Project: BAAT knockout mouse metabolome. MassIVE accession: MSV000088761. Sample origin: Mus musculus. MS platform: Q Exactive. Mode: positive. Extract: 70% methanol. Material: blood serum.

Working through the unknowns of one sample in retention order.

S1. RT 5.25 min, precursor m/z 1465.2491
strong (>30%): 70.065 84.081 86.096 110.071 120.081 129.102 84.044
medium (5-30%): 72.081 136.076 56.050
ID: By mass alone: 136.076 C8H10NO+, 129.102 C6H13N2O+, 110.071 C5H8N3+, 86.096 C5H12N+, 84.081 C5H10N+, 84.044 C4H6NO+, 72.081 C4H10N+, 70.065 C4H8N+, 56.050 C3H6N+. Possible markers: 136.076 (tyrosine immonium), 110.071 (histidine immonium), 86.096 (leucine or isoleucine immonium). No confident formula. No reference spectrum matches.

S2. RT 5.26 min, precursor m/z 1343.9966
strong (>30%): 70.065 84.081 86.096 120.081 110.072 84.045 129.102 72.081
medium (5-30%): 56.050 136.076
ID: By mass alone: 136.076 C8H10NO+, 129.102 C6H13N2O+, 110.072 C5H8N3+, 86.096 C5H12N+, 84.081 C5H10N+, 84.045 C4H6NO+, 72.081 C4H10N+, 70.065 C4H8N+, 56.050 C3H6N+. Possible markers: 136.076 (tyrosine immonium), 110.072 (histidine immonium), 86.096 (leucine or isoleucine immonium). No confident formula. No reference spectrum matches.

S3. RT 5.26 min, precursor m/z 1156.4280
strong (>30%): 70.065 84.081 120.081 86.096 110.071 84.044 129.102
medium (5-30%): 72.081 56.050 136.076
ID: By mass alone: 136.076 C8H10NO+, 129.102 C6H13N2O+, 110.071 C5H8N3+, 86.096 C5H12N+, 84.081 C5H10N+, 84.044 C4H6NO+, 72.081 C4H10N+, 70.065 C4H8N+, 56.050 C3H6N+. Possible markers: 136.076 (tyrosine immonium), 110.071 (histidine immonium), 86.096 (leucine or isoleucine immonium). No confident formula. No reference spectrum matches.

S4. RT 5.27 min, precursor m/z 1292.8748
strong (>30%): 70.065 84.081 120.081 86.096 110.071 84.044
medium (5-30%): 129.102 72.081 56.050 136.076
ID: By mass alone: 136.076 C8H10NO+, 129.102 C6H13N2O+, 110.071 C5H8N3+, 86.096 C5H12N+, 84.081 C5H10N+, 84.044 C4H6NO+, 72.081 C4H10N+, 70.065 C4H8N+, 56.050 C3H6N+. Possible markers: 110.071 (histidine immonium), 86.096 (leucine or isoleucine immonium), 84.081 (lysine or pipecolate immonium). No confident formula. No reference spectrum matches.

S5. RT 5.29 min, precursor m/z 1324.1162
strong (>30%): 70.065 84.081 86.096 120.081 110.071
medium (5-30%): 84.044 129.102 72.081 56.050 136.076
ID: By mass alone: 136.076 C8H10NO+, 129.102 C6H13N2O+, 110.071 C5H8N3+, 86.096 C5H12N+, 84.081 C5H10N+, 84.044 C4H6NO+, 72.081 C4H10N+, 70.065 C4H8N+, 56.050 C3H6N+. Possible markers: 110.071 (histidine immonium), 86.096 (leucine or isoleucine immonium), 84.081 (lysine or pipecolate immonium). No confident formula. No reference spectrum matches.

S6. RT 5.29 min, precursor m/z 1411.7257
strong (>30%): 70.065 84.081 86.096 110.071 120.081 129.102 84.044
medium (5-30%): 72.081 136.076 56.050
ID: By mass alone: 136.076 C8H10NO+, 129.102 C6H13N2O+, 110.071 C5H8N3+, 86.096 C5H12N+, 84.081 C5H10N+, 84.044 C4H6NO+, 72.081 C4H10N+, 70.065 C4H8N+, 56.050 C3H6N+. Possible markers: 136.076 (tyrosine immonium), 110.071 (histidine immonium), 86.096 (leucine or isoleucine immonium). No confident formula. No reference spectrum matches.

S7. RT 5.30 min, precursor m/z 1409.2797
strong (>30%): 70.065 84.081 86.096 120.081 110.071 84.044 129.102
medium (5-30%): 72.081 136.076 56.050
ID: By mass alone: 136.076 C8H10NO+, 129.102 C6H13N2O+, 110.071 C5H8N3+, 86.096 C5H12N+, 84.081 C5H10N+, 84.044 C4H6NO+, 72.081 C4H10N+, 70.065 C4H8N+, 56.050 C3H6N+. Possible markers: 136.076 (tyrosine immonium), 110.071 (histidine immonium), 86.096 (leucine or isoleucine immonium). No confident formula. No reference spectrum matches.

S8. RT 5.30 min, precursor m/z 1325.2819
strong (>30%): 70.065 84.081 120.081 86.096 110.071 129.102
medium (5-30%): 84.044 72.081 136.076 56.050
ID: By mass alone: 136.076 C8H10NO+, 129.102 C6H13N2O+, 110.071 C5H8N3+, 86.096 C5H12N+, 84.081 C5H10N+, 84.044 C4H6NO+, 72.081 C4H10N+, 70.065 C4H8N+, 56.050 C3H6N+. Possible markers: 136.076 (tyrosine immonium), 110.071 (histidine immonium), 86.096 (leucine or isoleucine immonium). No confident formula. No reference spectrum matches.

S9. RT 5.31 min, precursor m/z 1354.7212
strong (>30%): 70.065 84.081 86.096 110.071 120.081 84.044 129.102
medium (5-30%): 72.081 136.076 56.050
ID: By mass alone: 136.076 C8H10NO+, 129.102 C6H13N2O+, 110.071 C5H8N3+, 86.096 C5H12N+, 84.081 C5H10N+, 84.044 C4H6NO+, 72.081 C4H10N+, 70.065 C4H8N+, 56.050 C3H6N+. Possible markers: 136.076 (tyrosine immonium), 110.071 (histidine immonium), 86.096 (leucine or isoleucine immonium). No confident formula. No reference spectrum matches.

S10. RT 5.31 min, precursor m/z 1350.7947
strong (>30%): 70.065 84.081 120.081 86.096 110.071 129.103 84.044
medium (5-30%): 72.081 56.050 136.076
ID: By mass alone: 136.076 C8H10NO+, 129.103 C6H13N2O+, 110.071 C5H8N3+, 86.096 C5H12N+, 84.081 C5H10N+, 84.044 C4H6NO+, 72.081 C4H10N+, 70.065 C4H8N+, 56.050 C3H6N+. Possible markers: 136.076 (tyrosine immonium), 110.071 (histidine immonium), 86.096 (leucine or isoleucine immonium). No confident formula. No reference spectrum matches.

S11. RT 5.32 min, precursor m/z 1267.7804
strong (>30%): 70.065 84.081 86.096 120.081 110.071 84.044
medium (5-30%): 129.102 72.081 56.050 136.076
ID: By mass alone: 136.076 C8H10NO+, 129.102 C6H13N2O+, 110.071 C5H8N3+, 86.096 C5H12N+, 84.081 C5H10N+, 84.044 C4H6NO+, 72.081 C4H10N+, 70.065 C4H8N+, 56.050 C3H6N+. Possible markers: 110.071 (histidine immonium), 86.096 (leucine or isoleucine immonium), 84.081 (lysine or pipecolate immonium). No confident formula. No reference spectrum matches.

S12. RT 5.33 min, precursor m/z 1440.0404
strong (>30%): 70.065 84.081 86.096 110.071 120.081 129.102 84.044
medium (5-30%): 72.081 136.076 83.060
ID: By mass alone: 136.076 C8H10NO+, 129.102 C6H13N2O+, 110.071 C5H8N3+, 86.096 C5H12N+, 84.081 C5H10N+, 84.044 C4H6NO+, 83.060 C4H7N2+, 72.081 C4H10N+, 70.065 C4H8N+. Possible markers: 136.076 (tyrosine immonium), 110.071 (histidine immonium), 86.096 (leucine or isoleucine immonium). No confident formula. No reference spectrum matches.

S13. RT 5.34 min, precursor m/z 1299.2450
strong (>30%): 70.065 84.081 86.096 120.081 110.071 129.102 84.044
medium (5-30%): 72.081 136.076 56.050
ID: By mass alone: 136.076 C8H10NO+, 129.102 C6H13N2O+, 110.071 C5H8N3+, 86.096 C5H12N+, 84.081 C5H10N+, 84.044 C4H6NO+, 72.081 C4H10N+, 70.065 C4H8N+, 56.050 C3H6N+. Possible markers: 136.076 (tyrosine immonium), 110.071 (histidine immonium), 86.096 (leucine or isoleucine immonium). No confident formula. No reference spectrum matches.

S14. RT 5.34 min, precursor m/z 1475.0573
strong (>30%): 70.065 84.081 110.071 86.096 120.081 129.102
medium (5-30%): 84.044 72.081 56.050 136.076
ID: By mass alone: 136.076 C8H10NO+, 129.102 C6H13N2O+, 110.071 C5H8N3+, 86.096 C5H12N+, 84.081 C5H10N+, 84.044 C4H6NO+, 72.081 C4H10N+, 70.065 C4H8N+, 56.050 C3H6N+. Possible markers: 110.071 (histidine immonium), 86.096 (leucine or isoleucine immonium), 84.081 (lysine or pipecolate immonium). No confident formula. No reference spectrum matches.

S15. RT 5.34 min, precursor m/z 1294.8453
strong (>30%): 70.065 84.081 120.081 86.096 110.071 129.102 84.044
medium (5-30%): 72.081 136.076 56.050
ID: By mass alone: 136.076 C8H10NO+, 129.102 C6H13N2O+, 110.071 C5H8N3+, 86.096 C5H12N+, 84.081 C5H10N+, 84.044 C4H6NO+, 72.081 C4H10N+, 70.065 C4H8N+, 56.050 C3H6N+. Possible markers: 136.076 (tyrosine immonium), 110.071 (histidine immonium), 86.096 (leucine or isoleucine immonium). No confident formula. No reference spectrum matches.

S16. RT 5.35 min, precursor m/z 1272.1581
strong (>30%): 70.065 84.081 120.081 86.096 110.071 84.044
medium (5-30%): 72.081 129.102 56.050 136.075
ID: By mass alone: 136.075 C8H10NO+, 129.102 C6H13N2O+, 110.071 C5H8N3+, 86.096 C5H12N+, 84.081 C5H10N+, 84.044 C4H6NO+, 72.081 C4H10N+, 70.065 C4H8N+, 56.050 C3H6N+. Possible markers: 110.071 (histidine immonium), 86.096 (leucine or isoleucine immonium), 84.081 (lysine or pipecolate immonium). No confident formula. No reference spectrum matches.

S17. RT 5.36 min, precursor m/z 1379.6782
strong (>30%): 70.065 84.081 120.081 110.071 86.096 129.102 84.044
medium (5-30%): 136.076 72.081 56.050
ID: By mass alone: 136.076 C8H10NO+, 129.102 C6H13N2O+, 110.071 C5H8N3+, 86.096 C5H12N+, 84.081 C5H10N+, 84.044 C4H6NO+, 72.081 C4H10N+, 70.065 C4H8N+, 56.050 C3H6N+. Possible markers: 136.076 (tyrosine immonium), 110.071 (histidine immonium), 86.096 (leucine or isoleucine immonium). No confident formula. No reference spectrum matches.

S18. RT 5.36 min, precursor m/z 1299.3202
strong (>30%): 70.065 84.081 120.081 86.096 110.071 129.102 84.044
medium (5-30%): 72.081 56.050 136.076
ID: By mass alone: 136.076 C8H10NO+, 129.102 C6H13N2O+, 110.071 C5H8N3+, 86.096 C5H12N+, 84.081 C5H10N+, 84.044 C4H6NO+, 72.081 C4H10N+, 70.065 C4H8N+, 56.050 C3H6N+. Possible markers: 136.076 (tyrosine immonium), 110.071 (histidine immonium), 86.096 (leucine or isoleucine immonium). No confident formula. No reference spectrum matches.

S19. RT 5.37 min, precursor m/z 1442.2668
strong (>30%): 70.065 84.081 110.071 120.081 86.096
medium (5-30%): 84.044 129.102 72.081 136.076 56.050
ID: By mass alone: 136.076 C8H10NO+, 129.102 C6H13N2O+, 110.071 C5H8N3+, 86.096 C5H12N+, 84.081 C5H10N+, 84.044 C4H6NO+, 72.081 C4H10N+, 70.065 C4H8N+, 56.050 C3H6N+. Possible markers: 110.071 (histidine immonium), 86.096 (leucine or isoleucine immonium), 84.081 (lysine or pipecolate immonium). No confident formula. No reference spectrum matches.

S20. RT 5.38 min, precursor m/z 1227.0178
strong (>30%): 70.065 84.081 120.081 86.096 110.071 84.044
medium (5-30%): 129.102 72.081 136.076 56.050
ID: By mass alone: 136.076 C8H10NO+, 129.102 C6H13N2O+, 110.071 C5H8N3+, 86.096 C5H12N+, 84.081 C5H10N+, 84.044 C4H6NO+, 72.081 C4H10N+, 70.065 C4H8N+, 56.050 C3H6N+. Possible markers: 136.076 (tyrosine immonium), 110.071 (histidine immonium), 86.096 (leucine or isoleucine immonium). No confident formula. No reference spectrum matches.

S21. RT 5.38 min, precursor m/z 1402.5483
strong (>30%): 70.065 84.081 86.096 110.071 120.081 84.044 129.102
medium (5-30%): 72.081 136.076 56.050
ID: By mass alone: 136.076 C8H10NO+, 129.102 C6H13N2O+, 110.071 C5H8N3+, 86.096 C5H12N+, 84.081 C5H10N+, 84.044 C4H6NO+, 72.081 C4H10N+, 70.065 C4H8N+, 56.050 C3H6N+. Possible markers: 136.076 (tyrosine immonium), 110.071 (histidine immonium), 86.096 (leucine or isoleucine immonium). No confident formula. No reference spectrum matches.

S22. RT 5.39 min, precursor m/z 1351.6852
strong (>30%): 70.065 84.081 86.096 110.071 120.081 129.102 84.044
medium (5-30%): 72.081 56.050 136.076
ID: By mass alone: 136.076 C8H10NO+, 129.102 C6H13N2O+, 110.071 C5H8N3+, 86.096 C5H12N+, 84.081 C5H10N+, 84.044 C4H6NO+, 72.081 C4H10N+, 70.065 C4H8N+, 56.050 C3H6N+. Possible markers: 136.076 (tyrosine immonium), 110.071 (histidine immonium), 86.096 (leucine or isoleucine immonium). No confident formula. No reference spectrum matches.

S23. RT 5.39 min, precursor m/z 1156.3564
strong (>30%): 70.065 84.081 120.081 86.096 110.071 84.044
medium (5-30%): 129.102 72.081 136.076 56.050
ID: By mass alone: 136.076 C8H10NO+, 129.102 C6H13N2O+, 110.071 C5H8N3+, 86.096 C5H12N+, 84.081 C5H10N+, 84.044 C4H6NO+, 72.081 C4H10N+, 70.065 C4H8N+, 56.050 C3H6N+. Possible markers: 136.076 (tyrosine immonium), 110.071 (histidine immonium), 86.096 (leucine or isoleucine immonium). No confident formula. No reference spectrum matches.

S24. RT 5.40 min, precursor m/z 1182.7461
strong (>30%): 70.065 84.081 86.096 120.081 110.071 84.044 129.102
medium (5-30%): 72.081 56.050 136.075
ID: By mass alone: 136.075 C8H10NO+, 129.102 C6H13N2O+, 110.071 C5H8N3+, 86.096 C5H12N+, 84.081 C5H10N+, 84.044 C4H6NO+, 72.081 C4H10N+, 70.065 C4H8N+, 56.050 C3H6N+. Possible markers: 136.075 (tyrosine immonium), 110.071 (histidine immonium), 86.096 (leucine or isoleucine immonium). No confident formula. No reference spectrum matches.

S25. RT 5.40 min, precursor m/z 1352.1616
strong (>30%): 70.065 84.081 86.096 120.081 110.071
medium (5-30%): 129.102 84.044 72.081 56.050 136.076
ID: By mass alone: 136.076 C8H10NO+, 129.102 C6H13N2O+, 110.071 C5H8N3+, 86.096 C5H12N+, 84.081 C5H10N+, 84.044 C4H6NO+, 72.081 C4H10N+, 70.065 C4H8N+, 56.050 C3H6N+. Possible markers: 136.076 (tyrosine immonium), 110.071 (histidine immonium), 86.096 (leucine or isoleucine immonium). No confident formula. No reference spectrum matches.

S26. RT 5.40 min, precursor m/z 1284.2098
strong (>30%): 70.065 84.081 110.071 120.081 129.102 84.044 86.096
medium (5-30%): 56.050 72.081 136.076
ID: By mass alone: 136.076 C8H10NO+, 129.102 C6H13N2O+, 110.071 C5H8N3+, 86.096 C5H12N+, 84.081 C5H10N+, 84.044 C4H6NO+, 72.081 C4H10N+, 70.065 C4H8N+, 56.050 C3H6N+. Possible markers: 136.076 (tyrosine immonium), 110.071 (histidine immonium), 86.096 (leucine or isoleucine immonium). No confident formula. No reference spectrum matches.

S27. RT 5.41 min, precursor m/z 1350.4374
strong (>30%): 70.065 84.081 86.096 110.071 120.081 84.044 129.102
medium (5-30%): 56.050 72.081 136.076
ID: By mass alone: 136.076 C8H10NO+, 129.102 C6H13N2O+, 110.071 C5H8N3+, 86.096 C5H12N+, 84.081 C5H10N+, 84.044 C4H6NO+, 72.081 C4H10N+, 70.065 C4H8N+, 56.050 C3H6N+. Possible markers: 110.071 (histidine immonium), 86.096 (leucine or isoleucine immonium), 84.081 (lysine or pipecolate immonium). No confident formula. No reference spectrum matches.

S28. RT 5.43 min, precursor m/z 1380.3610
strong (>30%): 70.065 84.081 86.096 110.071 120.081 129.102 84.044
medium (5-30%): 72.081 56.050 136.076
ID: By mass alone: 136.076 C8H10NO+, 129.102 C6H13N2O+, 110.071 C5H8N3+, 86.096 C5H12N+, 84.081 C5H10N+, 84.044 C4H6NO+, 72.081 C4H10N+, 70.065 C4H8N+, 56.050 C3H6N+. Possible markers: 110.071 (histidine immonium), 86.096 (leucine or isoleucine immonium), 84.081 (lysine or pipecolate immonium). No confident formula. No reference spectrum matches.

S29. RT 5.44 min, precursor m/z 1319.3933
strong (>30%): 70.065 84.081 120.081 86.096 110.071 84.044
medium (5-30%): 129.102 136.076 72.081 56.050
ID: By mass alone: 136.076 C8H10NO+, 129.102 C6H13N2O+, 110.071 C5H8N3+, 86.096 C5H12N+, 84.081 C5H10N+, 84.044 C4H6NO+, 72.081 C4H10N+, 70.065 C4H8N+, 56.050 C3H6N+. Possible markers: 136.076 (tyrosine immonium), 110.071 (histidine immonium), 86.096 (leucine or isoleucine immonium). No confident formula. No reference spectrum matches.

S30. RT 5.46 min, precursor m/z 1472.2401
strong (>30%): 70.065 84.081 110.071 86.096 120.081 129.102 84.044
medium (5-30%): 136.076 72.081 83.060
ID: By mass alone: 136.076 C8H10NO+, 129.102 C6H13N2O+, 110.071 C5H8N3+, 86.096 C5H12N+, 84.081 C5H10N+, 84.044 C4H6NO+, 83.060 C4H7N2+, 72.081 C4H10N+, 70.065 C4H8N+. Possible markers: 136.076 (tyrosine immonium), 110.071 (histidine immonium), 86.096 (leucine or isoleucine immonium). No confident formula. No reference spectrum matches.
